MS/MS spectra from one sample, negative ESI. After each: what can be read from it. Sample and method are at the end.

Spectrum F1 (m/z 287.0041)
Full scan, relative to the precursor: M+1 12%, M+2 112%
strong (>30%): 78.9179 [Br-]
medium (5-30%): 125.0242 [C6H5O3- (loss of C4H7BrN2)] 80.9161 241.8166 144.1770 106.8713
weak (<5%): 50.9179
Interpretation: [M-H]- of C10H13BrN2O3; best candidate, uncertain: Propallylonal, C=C(Br)CC1(C(C)C)C(=O)NC(=O)NC1=O. A better scan would help confirm this. tR 78 s. Energy setting: 57.
Possible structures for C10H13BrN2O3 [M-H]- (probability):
- 63% Propallylonal, C=C(Br)CC1(C(C)C)C(=O)NC(=O)NC1=O
- 37% none of these

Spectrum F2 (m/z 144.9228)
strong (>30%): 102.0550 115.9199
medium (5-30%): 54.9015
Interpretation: Reads as inorganic or metal-containing ion. A better scan would help confirm this. The spectrum may be mixed. tR 77 s. Energy setting: 57.

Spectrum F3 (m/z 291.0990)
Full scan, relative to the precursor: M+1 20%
strong (>30%): 291.0989 [C14H15N2O5- (precursor)] 247.1089 [C13H15N2O3- (loss of CO2)] 203.1191 [C12H15N2O- (loss of C2O4)]
medium (5-30%): 88.0395 [C3H6NO2-] 131.0372 130.0659 [C9H8N- (loss of C5H7NO5)] 132.0812 [C9H10N- (loss of C5H5NO5)] 116.0499 [C8H6N- (loss of C6H9NO5)] 79.9564 78.9177
weak (<5%): 114.0551 [C5H8NO2- (loss of C9H7NO3)] 185.1076 [C12H13N2- (loss of C2H2O5)] 199.1547 140.1648 169.9050 273.0918 63.0677 102.0556 [C4H8NO2- (loss of C10H7NO3)]
Interpretation: Tentative composition C14H15N2O5-. tR 75 s. Energy setting: 57.

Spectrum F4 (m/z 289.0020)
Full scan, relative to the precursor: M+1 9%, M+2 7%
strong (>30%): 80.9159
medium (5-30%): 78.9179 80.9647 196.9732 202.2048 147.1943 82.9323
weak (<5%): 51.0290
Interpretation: Reads as inorganic or metal-containing ion. tR 77 s. Energy setting: 57.

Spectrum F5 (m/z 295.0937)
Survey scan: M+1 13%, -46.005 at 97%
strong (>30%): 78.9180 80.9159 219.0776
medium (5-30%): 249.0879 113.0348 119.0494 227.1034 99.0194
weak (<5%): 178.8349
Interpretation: Tentative composition C13H15N2O6-. tR 81 s. Energy setting: 57.

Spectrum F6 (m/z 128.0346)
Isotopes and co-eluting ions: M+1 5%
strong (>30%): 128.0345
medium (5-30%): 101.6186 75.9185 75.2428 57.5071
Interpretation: Tentative composition C5H6NO3-. A better scan would help confirm this. tR 76 s. Energy setting: 57.

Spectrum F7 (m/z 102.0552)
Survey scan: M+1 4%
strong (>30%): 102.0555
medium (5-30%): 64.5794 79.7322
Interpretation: Ion formula C4H8NO2-; adduct and structure open. May be an in-source fragment. tR 76 s. Energy setting: 57.

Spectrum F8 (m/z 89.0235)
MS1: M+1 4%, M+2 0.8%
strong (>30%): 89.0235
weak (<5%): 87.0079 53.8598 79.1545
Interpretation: Ion formula C3H5O3-; adduct and structure open. A better scan would help confirm this. tR 79 s. Energy setting: 57.

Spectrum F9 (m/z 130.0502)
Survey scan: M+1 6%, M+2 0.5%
strong (>30%): 88.0395 [C3H6NO2- (loss of C2H2O)]
medium (5-30%): 130.0503 [C5H8NO3- (precursor)]
Interpretation: Ion formula C5H8NO3-; adduct and structure open. A better scan would help confirm this. tR 78 s. Energy setting: 57.
Possible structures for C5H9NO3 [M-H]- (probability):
- 19% N-acetylalanine, CC(=O)NC(C)C(=O)O
- 81% none of these

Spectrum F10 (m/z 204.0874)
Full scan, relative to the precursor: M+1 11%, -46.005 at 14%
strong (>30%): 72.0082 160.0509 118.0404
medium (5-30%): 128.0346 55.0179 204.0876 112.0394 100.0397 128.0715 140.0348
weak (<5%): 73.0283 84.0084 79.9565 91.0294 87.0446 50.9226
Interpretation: Ion formula C8H14NO5-; adduct and structure open. tR 76 s. Energy setting: 57.

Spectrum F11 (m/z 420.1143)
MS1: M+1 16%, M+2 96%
strong (>30%): 78.9180 [Br-]
medium (5-30%): 340.1895 [C17H22N7O- (loss of HBr)] 180.9231 313.3600 97.9891
Interpretation: Tentative composition C17H23BrN7O-. A better scan would help confirm this. tR 78 s. Energy setting: 57.

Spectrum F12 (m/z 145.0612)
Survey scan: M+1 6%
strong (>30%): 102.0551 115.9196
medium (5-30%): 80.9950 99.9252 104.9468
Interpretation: Ion formula C5H9N2O3-; adduct and structure open. A better scan would help confirm this. Some main peaks are unassigned, so the spectrum may be mixed. tR 76 s. Energy setting: 57.

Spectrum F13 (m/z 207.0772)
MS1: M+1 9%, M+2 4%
strong (>30%): 164.0711 [C9H10NO2- (loss of HNCO)] 147.0445 [C9H7O2- (*C(Cc1ccccc1)C(=O)O)]
medium (5-30%): 80.9643 80.9160 78.9179 72.0080 [C2H2NO2- (loss of C8H9NO)]
weak (<5%): 79.9565
Interpretation: [M-H]- of C10H12N2O3, probably N-carbamoylphenylalanine, NC(=O)NC(Cc1ccccc1)C(=O)O. tR 76 s. Energy setting: 57.
Possible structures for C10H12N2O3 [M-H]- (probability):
- 77% N-carbamoylphenylalanine, NC(=O)NC(Cc1ccccc1)C(=O)O
- 23% none of these

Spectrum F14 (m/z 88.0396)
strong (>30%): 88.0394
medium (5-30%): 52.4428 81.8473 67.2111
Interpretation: Tentative composition C3H6NO2-. May be an in-source fragment. tR 76 s. Energy setting: 57.

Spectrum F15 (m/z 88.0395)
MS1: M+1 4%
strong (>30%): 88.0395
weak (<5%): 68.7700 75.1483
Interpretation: Tentative composition C3H6NO2-. May be an in-source fragment. tR 81 s. Energy setting: 57.

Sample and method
Instrument: Thermo Q Exactive HF hybrid Orbitrap
Treatment: Nizatidine
Dose: 20 µM
Material: bacterial growth medium
Medium: Brain Heart Infusion
Run type: medium control
Title: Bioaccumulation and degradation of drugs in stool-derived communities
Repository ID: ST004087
